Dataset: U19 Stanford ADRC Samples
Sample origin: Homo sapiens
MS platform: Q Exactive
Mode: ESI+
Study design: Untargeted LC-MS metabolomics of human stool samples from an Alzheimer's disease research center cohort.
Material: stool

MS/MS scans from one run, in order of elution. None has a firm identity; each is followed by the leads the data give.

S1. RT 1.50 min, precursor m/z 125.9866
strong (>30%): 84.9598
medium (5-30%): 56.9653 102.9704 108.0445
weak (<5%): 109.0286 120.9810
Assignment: Reads as calcium adduct ion (CaC3H4NO2+).

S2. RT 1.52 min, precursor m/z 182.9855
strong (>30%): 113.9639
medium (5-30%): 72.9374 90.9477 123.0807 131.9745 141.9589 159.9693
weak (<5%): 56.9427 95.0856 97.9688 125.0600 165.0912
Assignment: Reads as inorganic or metal-containing ion.

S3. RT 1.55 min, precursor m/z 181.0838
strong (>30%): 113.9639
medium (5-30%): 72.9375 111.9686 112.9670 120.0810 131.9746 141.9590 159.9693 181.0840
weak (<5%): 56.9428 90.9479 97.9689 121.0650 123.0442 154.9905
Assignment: The ion is C8H14NaO3+. This ion alone may not settle the call. Some main peaks are unassigned, so the spectrum may be mixed.

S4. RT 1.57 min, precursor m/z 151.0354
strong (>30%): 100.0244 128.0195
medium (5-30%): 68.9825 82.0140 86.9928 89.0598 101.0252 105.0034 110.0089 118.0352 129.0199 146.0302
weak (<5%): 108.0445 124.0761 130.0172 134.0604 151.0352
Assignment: Reads as magnesium adduct ion (MgC5H7N2O2+).

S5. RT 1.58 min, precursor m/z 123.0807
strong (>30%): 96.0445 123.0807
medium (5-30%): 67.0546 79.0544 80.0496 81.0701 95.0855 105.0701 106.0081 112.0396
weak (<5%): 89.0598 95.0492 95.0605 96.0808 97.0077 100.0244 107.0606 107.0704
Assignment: The ion is C8H11O+.

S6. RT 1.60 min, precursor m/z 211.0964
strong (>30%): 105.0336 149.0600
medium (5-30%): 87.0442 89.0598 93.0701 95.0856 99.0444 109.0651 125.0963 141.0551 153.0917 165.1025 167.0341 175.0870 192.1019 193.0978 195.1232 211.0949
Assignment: [M+H]+ of C11H14O4; best candidate, uncertain: 2-(2-Hydroxyethoxy)ethyl benzoate, O=C(OCCOCCO)c1ccccc1. Likely class: Benzene and substituted derivatives.
Annotated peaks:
- m/z 87.0442 C4H7O2+
- m/z 89.0598 C4H9O2+
- m/z 93.0701 C7H9+
- m/z 95.0856 C7H11+
- m/z 99.0444 C5H7O2+
- m/z 105.0336 C7H5O+
- m/z 109.0651 C7H9O+
- m/z 125.0963 C8H13O+
- m/z 141.0551 C7H9O3+
- m/z 149.0600 C9H9O2+
- m/z 153.0917 C9H13O2+
- m/z 167.0341 C8H7O4+
- m/z 211.0949 C11H15O4+ (precursor)
Structure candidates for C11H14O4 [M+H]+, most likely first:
- 0.63 2-(2-Hydroxyethoxy)ethyl benzoate, O=C(OCCOCCO)c1ccccc1
- 0.37 other

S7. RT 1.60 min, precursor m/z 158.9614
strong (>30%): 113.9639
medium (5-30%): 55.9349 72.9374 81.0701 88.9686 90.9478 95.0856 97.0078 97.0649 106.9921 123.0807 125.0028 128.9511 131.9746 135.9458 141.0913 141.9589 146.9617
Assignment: Reads as inorganic or metal-containing ion.

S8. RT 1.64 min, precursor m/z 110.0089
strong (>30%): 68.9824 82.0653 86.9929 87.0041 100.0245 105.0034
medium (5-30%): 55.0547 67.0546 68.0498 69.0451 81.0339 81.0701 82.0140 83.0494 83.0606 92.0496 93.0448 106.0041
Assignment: Reads as magnesium adduct ion (MgC3H4NO2+).

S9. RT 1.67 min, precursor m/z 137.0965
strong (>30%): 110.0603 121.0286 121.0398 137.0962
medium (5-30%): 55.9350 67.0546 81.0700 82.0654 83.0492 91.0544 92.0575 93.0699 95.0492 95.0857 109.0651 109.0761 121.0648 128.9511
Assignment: Ion formula probably C9H13O+.

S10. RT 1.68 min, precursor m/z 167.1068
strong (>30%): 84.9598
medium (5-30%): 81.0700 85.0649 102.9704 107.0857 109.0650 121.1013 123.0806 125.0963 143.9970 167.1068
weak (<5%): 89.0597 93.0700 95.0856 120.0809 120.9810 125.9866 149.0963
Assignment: C10H15O2+; most likely C10H14O2 as [M+H]+. No structure assigned. Some main peaks are unassigned, so the spectrum may be mixed.

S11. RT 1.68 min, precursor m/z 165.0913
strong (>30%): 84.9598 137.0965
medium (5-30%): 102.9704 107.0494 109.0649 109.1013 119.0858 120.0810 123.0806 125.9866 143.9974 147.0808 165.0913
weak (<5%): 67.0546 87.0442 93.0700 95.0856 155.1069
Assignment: Mass differences fit H2O to 147.0808, CO to 137.0965, C2H2O to 123.0806. By mass alone: 137.0965 C9H13O+, 123.0806 C8H11O+, 120.0810 C8H10N+, 119.0858 C9H11+, 109.1013 C8H13+, 109.0649 C7H9O+, 107.0494 C7H7O+. Possible markers: 120.0810 (phenylalanine immonium).

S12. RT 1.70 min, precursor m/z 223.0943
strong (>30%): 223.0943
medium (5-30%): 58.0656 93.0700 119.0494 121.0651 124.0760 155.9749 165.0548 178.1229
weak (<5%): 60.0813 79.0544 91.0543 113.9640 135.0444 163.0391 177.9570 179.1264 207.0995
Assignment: C10H16NaO4+; most likely C10H16O4 as [M+Na]+. No structure assigned.

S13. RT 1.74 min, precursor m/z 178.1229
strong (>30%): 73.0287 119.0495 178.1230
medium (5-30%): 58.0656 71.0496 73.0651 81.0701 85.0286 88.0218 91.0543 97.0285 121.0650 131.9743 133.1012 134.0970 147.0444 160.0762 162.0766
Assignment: C11H16NO+; most likely C11H15NO as [M+H]+. No structure assigned.
Annotated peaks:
- m/z 58.0656 C3H8N+
- m/z 71.0496 C4H7O+
- m/z 73.0651 C4H9O+
- m/z 81.0701 C6H9+
- m/z 91.0543 C7H7+
- m/z 119.0495 C8H7O+
- m/z 121.0650 C8H9O+
- m/z 133.1012 C10H13+
- m/z 134.0970 C9H12N+
- m/z 178.1230 C11H16NO+ (precursor)

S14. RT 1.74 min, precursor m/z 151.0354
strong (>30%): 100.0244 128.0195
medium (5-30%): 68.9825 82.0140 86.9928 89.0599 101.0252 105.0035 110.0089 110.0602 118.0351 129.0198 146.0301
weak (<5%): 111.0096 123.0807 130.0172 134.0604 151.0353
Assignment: Reads as magnesium adduct ion (MgC5H7N2O2+). This scan alone may not settle the call.

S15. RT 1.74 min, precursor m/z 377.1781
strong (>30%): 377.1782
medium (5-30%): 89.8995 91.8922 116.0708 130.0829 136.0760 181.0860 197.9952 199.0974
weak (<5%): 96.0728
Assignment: By mass alone: 136.0760 C8H10NO+, 116.0708 C5H10NO2+. Possible markers: 136.0760 (tyrosine immonium).

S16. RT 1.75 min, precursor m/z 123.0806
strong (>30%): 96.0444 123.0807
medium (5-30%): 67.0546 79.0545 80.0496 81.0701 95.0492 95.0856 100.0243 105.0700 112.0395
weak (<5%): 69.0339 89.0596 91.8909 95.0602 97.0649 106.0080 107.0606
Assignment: The ion is C8H11O+.

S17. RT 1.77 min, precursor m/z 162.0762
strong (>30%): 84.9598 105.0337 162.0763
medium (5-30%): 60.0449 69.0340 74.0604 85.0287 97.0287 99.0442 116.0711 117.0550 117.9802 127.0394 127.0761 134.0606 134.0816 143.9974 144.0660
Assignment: The ion is C6H12NO4+.
Annotated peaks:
- m/z 60.0449 C2H6NO+
- m/z 69.0340 C4H5O+
- m/z 74.0604 C3H8NO+
- m/z 85.0287 C4H5O2+
- m/z 97.0287 C5H5O2+
- m/z 99.0442 C5H7O2+
- m/z 116.0711 C5H10NO2+
- m/z 117.0550 C5H9O3+
- m/z 127.0394 C6H7O3+
- m/z 134.0816 C5H12NO3+
- m/z 144.0660 C6H10NO3+
- m/z 162.0763 C6H12NO4+ (precursor)

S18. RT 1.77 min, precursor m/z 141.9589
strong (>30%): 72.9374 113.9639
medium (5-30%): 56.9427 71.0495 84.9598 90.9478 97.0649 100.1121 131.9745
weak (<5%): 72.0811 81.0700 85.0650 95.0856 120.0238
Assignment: Reads as inorganic or metal-containing ion.

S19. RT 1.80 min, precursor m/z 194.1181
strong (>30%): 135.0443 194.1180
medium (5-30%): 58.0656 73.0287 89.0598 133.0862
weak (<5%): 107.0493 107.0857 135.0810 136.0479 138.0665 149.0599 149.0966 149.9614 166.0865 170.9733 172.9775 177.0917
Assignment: Ion formula probably C11H16NO2+.
Annotated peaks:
- m/z 58.0656 C3H8N+
- m/z 73.0287 C3H5O2+
- m/z 107.0493 C7H7O+
- m/z 107.0857 C8H11+
- m/z 135.0443 C8H7O2+
- m/z 135.0810 C9H11O+
- m/z 149.0599 C9H9O2+
- m/z 149.0966 C10H13O+
- m/z 166.0865 C9H12NO2+
- m/z 177.0917 C11H13O2+
- m/z 194.1180 C11H16NO2+ (precursor)
Structure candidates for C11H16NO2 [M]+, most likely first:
- 0.30 (3-carboxyphenyl)methyl-trimethylazanium, C[N+](C)(C)Cc1cccc(C(=O)O)c1
- 0.05 (4-carboxyphenyl)methyl-trimethylazanium, C[N+](C)(C)Cc1ccc(C(=O)O)cc1
- 0.65 other

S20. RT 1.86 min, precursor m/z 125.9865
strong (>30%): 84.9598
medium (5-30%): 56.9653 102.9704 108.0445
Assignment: Reads as calcium adduct ion (CaC3H4NO2+).

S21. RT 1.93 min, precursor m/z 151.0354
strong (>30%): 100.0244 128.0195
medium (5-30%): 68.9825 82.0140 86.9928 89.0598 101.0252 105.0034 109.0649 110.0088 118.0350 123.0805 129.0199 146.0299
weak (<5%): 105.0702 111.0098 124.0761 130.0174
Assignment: Reads as magnesium adduct ion (MgC5H7N2O2+).

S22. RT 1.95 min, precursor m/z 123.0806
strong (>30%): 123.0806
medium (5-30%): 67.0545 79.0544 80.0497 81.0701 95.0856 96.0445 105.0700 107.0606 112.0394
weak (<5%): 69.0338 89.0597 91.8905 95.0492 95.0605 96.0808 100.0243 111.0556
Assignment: The ion is C8H11O+.

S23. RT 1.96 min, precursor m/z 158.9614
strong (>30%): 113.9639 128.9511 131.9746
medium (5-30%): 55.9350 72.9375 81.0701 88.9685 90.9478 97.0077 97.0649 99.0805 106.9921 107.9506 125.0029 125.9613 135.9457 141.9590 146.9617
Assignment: Reads as inorganic or metal-containing ion.

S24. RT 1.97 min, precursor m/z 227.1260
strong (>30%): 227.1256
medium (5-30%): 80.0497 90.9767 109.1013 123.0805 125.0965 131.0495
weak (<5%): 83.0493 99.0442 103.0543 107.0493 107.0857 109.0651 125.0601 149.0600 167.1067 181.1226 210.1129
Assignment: Ion formula probably C10H20NaO4+. The call may need more than this one scan.
Annotated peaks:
- m/z 83.0493 C5H7O+
- m/z 99.0442 C5H7O2+
- m/z 103.0543 C8H7+
- m/z 107.0493 C7H7O+
- m/z 107.0857 C8H11+
- m/z 109.0651 C7H9O+
- m/z 109.1013 C8H13+
- m/z 123.0805 C8H11O+
- m/z 125.0601 C7H9O2+
- m/z 125.0965 C8H13O+
- m/z 167.1067 C10H15O2+
- m/z 227.1256 C10H20NaO4+ (precursor)

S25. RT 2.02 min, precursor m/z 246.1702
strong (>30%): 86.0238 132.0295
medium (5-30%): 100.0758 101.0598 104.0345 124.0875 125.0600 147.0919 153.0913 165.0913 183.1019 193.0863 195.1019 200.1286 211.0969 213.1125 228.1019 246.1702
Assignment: Ion formula probably C12H24NO4+.
Annotated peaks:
- m/z 86.0238 C3H4NO2+
- m/z 100.0758 C5H10NO+
- m/z 101.0598 C5H9O2+
- m/z 104.0345 C3H6NO3+
- m/z 125.0600 C7H9O2+
- m/z 132.0295 C4H6NO4+
- m/z 153.0913 C9H13O2+
- m/z 165.0913 C10H13O2+
- m/z 183.1019 C10H15O3+
- m/z 200.1286 C10H18NO3+
- m/z 246.1702 C12H24NO4+ (precursor)
